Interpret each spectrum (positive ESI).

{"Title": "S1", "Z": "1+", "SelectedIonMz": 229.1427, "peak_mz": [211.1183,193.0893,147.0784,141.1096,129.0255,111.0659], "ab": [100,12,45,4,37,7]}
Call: Ion formula probably C12H21O4+. This scan alone may not settle the call. Much of the strong signal is not assigned to this ion. Eluted at 7.7 min.

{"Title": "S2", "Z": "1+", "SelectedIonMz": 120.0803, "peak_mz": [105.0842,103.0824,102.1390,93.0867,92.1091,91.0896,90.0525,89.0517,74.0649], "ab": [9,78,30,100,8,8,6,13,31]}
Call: Ion formula probably C8H10N+. This scan alone may not settle the call. Much of the strong signal is not assigned to this ion. Eluted at 7.7 min.

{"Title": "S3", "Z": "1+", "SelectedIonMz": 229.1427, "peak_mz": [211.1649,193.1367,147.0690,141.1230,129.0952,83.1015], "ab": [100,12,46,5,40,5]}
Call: Composition C12H21O4+; not identified further. This scan alone may not settle the call. Much of the strong signal is not assigned to this ion. Eluted at 7.7 min.

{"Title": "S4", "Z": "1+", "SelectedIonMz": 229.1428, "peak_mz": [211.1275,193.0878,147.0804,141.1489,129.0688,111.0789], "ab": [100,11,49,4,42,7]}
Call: Ion formula probably C12H21O4+. This scan alone may not settle the call. Much of the strong signal is not assigned to this ion. Eluted at 7.7 min.

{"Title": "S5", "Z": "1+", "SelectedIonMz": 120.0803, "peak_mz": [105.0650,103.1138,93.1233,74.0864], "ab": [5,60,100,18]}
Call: Ion formula probably C8H10N+. This scan alone may not settle the call. Much of the strong signal is not assigned to this ion. Eluted at 7.7 min.

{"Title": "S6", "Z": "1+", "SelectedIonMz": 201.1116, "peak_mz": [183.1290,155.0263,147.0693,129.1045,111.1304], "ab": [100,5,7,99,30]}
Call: Ion formula probably C10H17O4+. This scan alone may not settle the call. Much of the strong signal is not assigned to this ion. Eluted at 7.7 min.

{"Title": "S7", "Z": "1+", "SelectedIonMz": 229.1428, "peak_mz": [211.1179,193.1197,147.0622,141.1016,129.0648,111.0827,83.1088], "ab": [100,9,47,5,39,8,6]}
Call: Composition C12H21O4+; not identified further. This scan alone may not settle the call. Much of the strong signal is not assigned to this ion. Eluted at 7.8 min.

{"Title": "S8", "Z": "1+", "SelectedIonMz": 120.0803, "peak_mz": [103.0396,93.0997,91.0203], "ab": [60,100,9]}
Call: Ion formula probably C8H10N+. This scan alone may not settle the call. Much of the strong signal is not assigned to this ion. Eluted at 7.8 min.

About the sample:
Organism: Homo sapiens
Mass spectrometer: LTQ Orbitrap Velos (Thermo Scientific)
Study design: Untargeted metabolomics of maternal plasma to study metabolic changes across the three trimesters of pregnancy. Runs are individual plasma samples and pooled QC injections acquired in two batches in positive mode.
Material: maternal plasma
Study: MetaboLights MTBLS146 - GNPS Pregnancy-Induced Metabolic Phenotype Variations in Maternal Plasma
